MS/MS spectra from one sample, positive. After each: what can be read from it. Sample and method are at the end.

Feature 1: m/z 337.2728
ion at 55.054, 143 = C4H7+
ion at 57.034, 135 = C3H5O+
ion at 67.054, 317 = C5H7+
ion at 69.070, 267 = C5H9+
ion at 81.070, 453 = C6H9+
ion at 83.085, 200 = C6H11+
ion at 95.085, 449 = C7H11+
ion at 97.101, 147 = C7H13+
ion at 109.101, 261 = C8H13+
ion at 123.116, 137 = C9H15+
ion at 182.081, 496
ion at 196.112, 574
ion at 263.236, 136 = C18H31O+ loss of C3H6O2
ion at 337.273, 999 = C21H37O3+ (precursor)
Interpretation: Ion formula C21H37O3+; adduct and structure open. Estimated probability 0.93. Retention 7.7 min.

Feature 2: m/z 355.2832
ion at 67.054, 585 = C5H7+
ion at 69.070, 374 = C5H9+
ion at 81.070, 999 = C6H9+
ion at 83.085, 392 = C6H11+
ion at 93.070, 261 = C7H9+
ion at 95.085, 964 = C7H11+
ion at 97.101, 284 = C7H13+
ion at 109.101, 665 = C8H13+
ion at 121.101, 371 = C9H13+
ion at 123.116, 399 = C9H15+
ion at 133.101, 269 = C10H13+
ion at 245.226, 677 = C18H29+
ion at 263.236, 712 = C18H31O+ loss of C3H8O3
ion at 337.273, 426 = C21H37O3+ loss of H2O
Interpretation: C21H39O4+; most likely C21H38O4 as [M+H]+. No structure assigned. Estimated probability 0.97. Retention 7.5 min.

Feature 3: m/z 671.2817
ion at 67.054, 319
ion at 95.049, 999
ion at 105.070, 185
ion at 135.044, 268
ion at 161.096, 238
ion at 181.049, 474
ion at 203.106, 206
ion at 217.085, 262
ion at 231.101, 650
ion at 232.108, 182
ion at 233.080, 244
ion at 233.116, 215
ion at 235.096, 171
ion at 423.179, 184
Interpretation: Fragments with one fitting formula: 105.070 C8H9+, 95.049 C6H7O+, 67.054 C5H7+. Candidate ion formulas, none certain: C39H43O10+ (100% of fragment height). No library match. Retention 7.7 min.

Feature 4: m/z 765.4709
ion at 67.054, 176 = C5H7+
ion at 87.044, 100 = C4H7O2+
ion at 95.049, 495 = C6H7O+
ion at 169.047, 147 = C6H10NaO4+
ion at 185.042, 243 = C6H10NaO5+
ion at 199.057, 116 = C7H12NaO5+
ion at 227.052, 126 = C8H12NaO6+
ion at 243.047, 664 = C8H12NaO7+
ion at 245.063, 120 = C8H14NaO7+
ion at 495.292, 262 = C25H44NaO8+
ion at 691.436, 86 = C37H64NaO10+ loss of C3H6O2
ion at 703.473, 999 = C39H68NaO9+ loss of CH2O3
ion at 704.476, 275
ion at 765.472, 870 = C40H70NaO12+ (precursor)
Interpretation: Tentative composition C40H70NaO12+. This ion alone may not settle the call. Estimated probability 0.62. Retention 7.6 min.

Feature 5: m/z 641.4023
ion at 67.054, 277 = C5H7+
ion at 81.070, 79 = C6H9+
ion at 95.049, 999 = C6H7O+
ion at 95.085, 64 = C7H11+
ion at 181.049, 76 = C9H9O4+
ion at 223.060, 55 = C11H11O5+
ion at 249.111, 156 = C14H17O4+
ion at 273.111, 161 = C16H17O4+
ion at 623.391, 41 = C38H55O7+ loss of H2O
Interpretation: Tentative composition C38H57O8+. Estimated probability 0.65. Retention 7.8 min.

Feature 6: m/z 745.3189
ion at 67.054, 260 = C5H7+
ion at 95.049, 999 = C6H7O+
ion at 181.049, 68 = C9H9O4+
ion at 231.101, 86 = C14H15O3+
ion at 249.111, 124 = C14H17O4+
Interpretation: C42H49O12+; most likely C42H48O12 as [M+H]+. No structure assigned. Estimated probability 0.79. Retention 7.7 min.
Candidates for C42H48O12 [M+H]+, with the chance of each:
  12% CC=CC=CC(O)=C1C(=O)C2(C)C(=O)C(C)(O)C1C(C(=O)C1=C(O)C3(C)C4C(=C(O)C=CC=CC)C(O)=C(C)C(=O)C4(C)OC3(O)C(C)C1=O)C2C=CC (in silico)
  3% CC=CC=CC(O)=C1C(=O)C2(C)C(=O)C(C)(O)C1C(C(=O)C1=C(O)C3(C)C(OC4(C)C(O)=C(C)C(=O)C(=C(O)C=CC=CC)C43)C(C)(O)C1=O)C2C=CC (in silico)
  85% other

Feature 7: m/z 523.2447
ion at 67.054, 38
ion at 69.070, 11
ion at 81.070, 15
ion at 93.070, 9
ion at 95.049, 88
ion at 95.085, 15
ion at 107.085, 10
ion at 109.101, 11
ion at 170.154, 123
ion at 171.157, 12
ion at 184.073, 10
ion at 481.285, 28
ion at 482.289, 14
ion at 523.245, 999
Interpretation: Ion formula C29H40KO6+; adduct and structure open. This ion alone may not settle the call. Retention 7.6 min.

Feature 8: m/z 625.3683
ion at 67.054, 39 = C5H7+
ion at 95.049, 101 = C6H7O+
ion at 271.093, 391 = C14H16NaO4+
ion at 272.097, 27
ion at 377.265, 541 = C21H38NaO4+
ion at 378.268, 65
ion at 625.369, 999 = C35H54NaO8+ (precursor)
Interpretation: C35H54NaO8+; most likely C35H54O8 as [M+Na]+. No structure assigned. Estimated probability 0.77. Retention 7.5 min.

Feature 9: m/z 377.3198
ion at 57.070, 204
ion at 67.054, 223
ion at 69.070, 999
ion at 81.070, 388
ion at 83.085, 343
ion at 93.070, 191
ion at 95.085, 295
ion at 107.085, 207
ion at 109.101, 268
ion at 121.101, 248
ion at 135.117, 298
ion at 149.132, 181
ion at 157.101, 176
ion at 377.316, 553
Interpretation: Candidate ion formulas, none certain: C28H41+ (96% of fragment height). Under C28H41+: main product ions: 157.101 C12H13+, 149.132 C11H17+, 135.117 C10H15+, 121.101 C9H13+, 109.101 C8H13+, 107.085 C8H11+, 95.085 C7H11+, 93.070 C7H9+, 83.085 C6H11+, 81.070 C6H9+, 69.070 C5H9+, 67.054 C5H7+, 57.070 C4H9+. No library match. Retention 7.7 min.

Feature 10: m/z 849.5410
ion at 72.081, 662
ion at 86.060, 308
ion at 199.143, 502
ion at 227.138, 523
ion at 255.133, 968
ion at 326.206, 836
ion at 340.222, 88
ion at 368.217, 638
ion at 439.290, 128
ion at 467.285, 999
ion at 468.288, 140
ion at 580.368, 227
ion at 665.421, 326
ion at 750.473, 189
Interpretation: Fragments with one fitting formula: 86.060 C4H8NO+, 72.081 C4H10N+. No formula scored well. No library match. Retention 7.6 min.

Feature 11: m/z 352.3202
ion at 67.054, 549 = C5H7+
ion at 69.070, 310 = C5H9+
ion at 81.070, 929 = C6H9+
ion at 83.085, 273 = C6H11+
ion at 93.070, 194 = C7H9+
ion at 95.085, 999 = C7H11+
ion at 97.101, 218 = C7H13+
ion at 107.085, 203 = C8H11+
ion at 109.101, 622 = C8H13+
ion at 121.101, 228 = C9H13+
ion at 123.117, 343 = C9H15+
ion at 135.117, 192 = C10H15+
ion at 335.293, 999 = C22H39O2+ loss of NH3
ion at 352.320, 235 = C22H42NO2+ (precursor)
Interpretation: A weak lead: FA 22:3, C22H38O2, [M+NH4]+. Estimated probability 0.54. Retention 7.7 min.

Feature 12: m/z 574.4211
ion at 60.081, 48 = C3H10N+
ion at 86.096, 195 = C5H12N+
ion at 104.107, 123 = C5H14NO+
ion at 124.999, 90 = C2H6O4P+
ion at 184.073, 999 = C5H15NO4P+
ion at 185.076, 43
ion at 574.421, 269 = C31H61NO6P+ (precursor)
Interpretation: Likely the lipid LPC 23:1 or its isomer PC O-23:1 (C31H62NO7P, [M+H-H2O]+). Estimated probability 0.72. Retention 7.7 min.

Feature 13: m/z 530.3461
ion at 57.070, 41 = C4H9+
ion at 85.065, 98 = C5H9O+
ion at 91.054, 54 = C7H7+
ion at 111.080, 70 = C7H11O+
ion at 127.075, 52 = C7H11O2+
ion at 133.101, 999 = C10H13+
ion at 134.104, 58
ion at 149.096, 234 = C10H13O+
ion at 153.091, 83 = C9H13O2+
ion at 171.101, 200 = C9H15O3+
ion at 189.112, 205 = C9H17O4+
ion at 337.200, 43 = C19H29O5+
ion at 363.155, 71
ion at 489.223, 202
Interpretation: C31H48NO6+; most likely C31H44O6 as [M+NH4]+. No structure assigned. Estimated probability 0.88. Retention 7.6 min.

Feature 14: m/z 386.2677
ion at 72.081, 72 = C4H10N+
ion at 95.085, 96 = C7H11+
ion at 170.117, 508 = C9H16NO2+
ion at 173.132, 302 = C13H17+
ion at 175.148, 125 = C13H19+
ion at 182.117, 76 = C10H16NO2+
ion at 191.179, 163 = C14H23+
ion at 196.096, 95 = C10H14NO3+
ion at 196.133, 267 = C11H18NO2+
ion at 199.148, 87 = C15H19+
ion at 214.107, 999
ion at 368.257, 584 = C24H34NO2+ loss of H2O
ion at 369.260, 88
ion at 386.268, 891 = C24H36NO3+ (precursor)
Interpretation: C24H36NO3+; most likely C24H35NO3 as [M+H]+. No structure assigned. Estimated probability 0.91. Retention 7.6 min.

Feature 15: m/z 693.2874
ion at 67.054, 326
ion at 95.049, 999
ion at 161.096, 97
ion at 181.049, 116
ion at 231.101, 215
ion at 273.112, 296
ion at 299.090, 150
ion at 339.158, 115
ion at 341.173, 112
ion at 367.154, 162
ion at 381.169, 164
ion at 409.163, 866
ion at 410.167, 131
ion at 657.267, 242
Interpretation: Losses from the precursor: 2 H2O to 657.267. Fragments with one fitting formula: 95.049 C6H7O+, 67.054 C5H7+. Candidate ion formulas, none certain: C38H45O12+ (96% of fragment height). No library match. Retention 7.7 min.

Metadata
Organism listed for the study: Alternaria
Mass spectrometer: Q Exactive
Preparation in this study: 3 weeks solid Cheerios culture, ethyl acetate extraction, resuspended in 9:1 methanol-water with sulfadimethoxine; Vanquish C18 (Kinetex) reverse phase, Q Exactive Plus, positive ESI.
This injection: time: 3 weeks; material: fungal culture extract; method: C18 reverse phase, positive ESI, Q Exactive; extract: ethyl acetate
Dataset: Chemical and Genetic Fungal Diversity
